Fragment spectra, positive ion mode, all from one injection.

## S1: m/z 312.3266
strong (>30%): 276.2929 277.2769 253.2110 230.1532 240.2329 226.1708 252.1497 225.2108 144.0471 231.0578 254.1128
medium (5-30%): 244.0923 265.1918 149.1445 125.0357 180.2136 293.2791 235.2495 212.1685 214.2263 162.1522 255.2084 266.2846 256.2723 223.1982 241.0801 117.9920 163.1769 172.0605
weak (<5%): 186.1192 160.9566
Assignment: Tentative composition C20H42NO+. A better scan would help confirm this. Much of the strong signal is not assigned to this ion. Elutes at 30.9 min.

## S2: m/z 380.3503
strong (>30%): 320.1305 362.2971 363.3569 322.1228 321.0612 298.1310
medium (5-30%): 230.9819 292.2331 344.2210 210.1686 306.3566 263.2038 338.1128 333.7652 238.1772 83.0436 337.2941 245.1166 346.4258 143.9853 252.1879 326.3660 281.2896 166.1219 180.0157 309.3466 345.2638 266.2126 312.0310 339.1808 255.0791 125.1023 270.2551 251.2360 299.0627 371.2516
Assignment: Composition C22H47NNaO2+; not identified further. Another ion of the same compound would help confirm this. Much of the strong signal is not assigned to this ion. Elutes at 30.9 min.

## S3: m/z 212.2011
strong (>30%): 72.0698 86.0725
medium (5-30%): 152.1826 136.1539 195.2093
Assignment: Composition C13H26NO+; not identified further. Much of the strong signal is not assigned to this ion. Elutes at 31.0 min.

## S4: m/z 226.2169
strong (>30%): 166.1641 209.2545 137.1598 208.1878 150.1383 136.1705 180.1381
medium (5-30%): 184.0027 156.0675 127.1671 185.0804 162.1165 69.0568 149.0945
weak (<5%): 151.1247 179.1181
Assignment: Tentative composition C14H28NO+. A better scan would help confirm this. Much of the strong signal is not assigned to this ion. Elutes at 30.8 min.

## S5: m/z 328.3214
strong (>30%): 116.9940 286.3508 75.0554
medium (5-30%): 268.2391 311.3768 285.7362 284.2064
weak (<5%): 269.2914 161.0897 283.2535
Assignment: Composition C20H42NO2+; not identified further. Much of the strong signal is not assigned to this ion. Elutes at 30.9 min.

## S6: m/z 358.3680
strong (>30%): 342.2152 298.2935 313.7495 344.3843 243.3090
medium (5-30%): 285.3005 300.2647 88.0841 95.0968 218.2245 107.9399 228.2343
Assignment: Tentative composition C22H48NO2+. Much of the strong signal is not assigned to this ion. Elutes at 30.9 min.

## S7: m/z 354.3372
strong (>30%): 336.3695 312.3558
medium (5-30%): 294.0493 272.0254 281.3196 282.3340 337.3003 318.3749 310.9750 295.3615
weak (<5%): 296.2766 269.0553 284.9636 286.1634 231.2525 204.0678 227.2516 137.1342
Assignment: Tentative composition C22H44NO2+. Much of the strong signal is not assigned to this ion. Elutes at 31.0 min.

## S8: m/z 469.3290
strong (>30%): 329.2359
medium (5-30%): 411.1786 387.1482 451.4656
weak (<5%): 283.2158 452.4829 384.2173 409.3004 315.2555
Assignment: Tentative composition C28H46NaO4+. A better scan would help confirm this. Much of the strong signal is not assigned to this ion. Elutes at 31.0 min.

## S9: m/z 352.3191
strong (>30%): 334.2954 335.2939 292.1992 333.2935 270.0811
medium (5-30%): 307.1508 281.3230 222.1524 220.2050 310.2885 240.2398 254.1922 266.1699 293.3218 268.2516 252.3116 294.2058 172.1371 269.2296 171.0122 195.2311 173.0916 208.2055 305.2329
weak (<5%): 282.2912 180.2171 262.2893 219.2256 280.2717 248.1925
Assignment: Tentative composition C20H43NNaO2+. Another ion of the same compound would help confirm this. Much of the strong signal is not assigned to this ion. Elutes at 30.9 min.

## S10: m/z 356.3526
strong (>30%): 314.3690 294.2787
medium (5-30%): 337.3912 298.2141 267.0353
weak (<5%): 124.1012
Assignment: Composition C22H46NO2+; not identified further. Much of the strong signal is not assigned to this ion. Elutes at 30.9 min.

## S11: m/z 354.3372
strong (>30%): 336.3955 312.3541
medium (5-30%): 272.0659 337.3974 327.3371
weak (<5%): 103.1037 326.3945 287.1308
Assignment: Tentative composition C22H44NO2+. Much of the strong signal is not assigned to this ion. Elutes at 30.8 min.

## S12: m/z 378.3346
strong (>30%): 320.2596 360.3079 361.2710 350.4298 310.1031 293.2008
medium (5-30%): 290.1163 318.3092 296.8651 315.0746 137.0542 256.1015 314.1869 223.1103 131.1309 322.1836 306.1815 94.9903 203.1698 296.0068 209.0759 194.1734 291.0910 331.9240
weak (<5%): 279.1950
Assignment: Composition C22H45NNaO2+; not identified further. Another ion of the same compound would help confirm this. Much of the strong signal is not assigned to this ion. Elutes at 30.9 min.

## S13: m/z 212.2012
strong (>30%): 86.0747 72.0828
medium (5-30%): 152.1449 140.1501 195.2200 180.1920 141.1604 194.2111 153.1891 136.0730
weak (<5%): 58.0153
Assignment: Tentative composition C13H26NO+. Much of the strong signal is not assigned to this ion. Elutes at 30.8 min.

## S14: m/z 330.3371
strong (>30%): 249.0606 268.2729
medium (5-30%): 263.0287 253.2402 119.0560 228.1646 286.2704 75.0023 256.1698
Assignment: Likely formula C20H40O2 ([M+NH4]+, ion C20H44NO2+). Much of the strong signal is not assigned to this ion. Elutes at 30.9 min.

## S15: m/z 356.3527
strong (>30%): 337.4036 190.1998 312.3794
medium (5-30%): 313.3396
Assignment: Composition C22H46NO2+; not identified further. Much of the strong signal is not assigned to this ion. Elutes at 31.0 min.

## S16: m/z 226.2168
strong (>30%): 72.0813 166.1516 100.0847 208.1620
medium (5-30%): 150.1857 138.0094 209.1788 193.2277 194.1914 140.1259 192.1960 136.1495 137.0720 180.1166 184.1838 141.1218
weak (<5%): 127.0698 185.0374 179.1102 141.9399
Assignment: Tentative composition C14H28NO+. Much of the strong signal is not assigned to this ion. Elutes at 31.0 min.

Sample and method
Organism: Homo sapiens
Acquired on: LTQ Orbitrap Velos
Preparation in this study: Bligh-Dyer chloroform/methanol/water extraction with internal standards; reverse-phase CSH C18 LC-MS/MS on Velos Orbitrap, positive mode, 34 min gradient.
Strain: HEK293T
Time: 48 h
Material: cells
Data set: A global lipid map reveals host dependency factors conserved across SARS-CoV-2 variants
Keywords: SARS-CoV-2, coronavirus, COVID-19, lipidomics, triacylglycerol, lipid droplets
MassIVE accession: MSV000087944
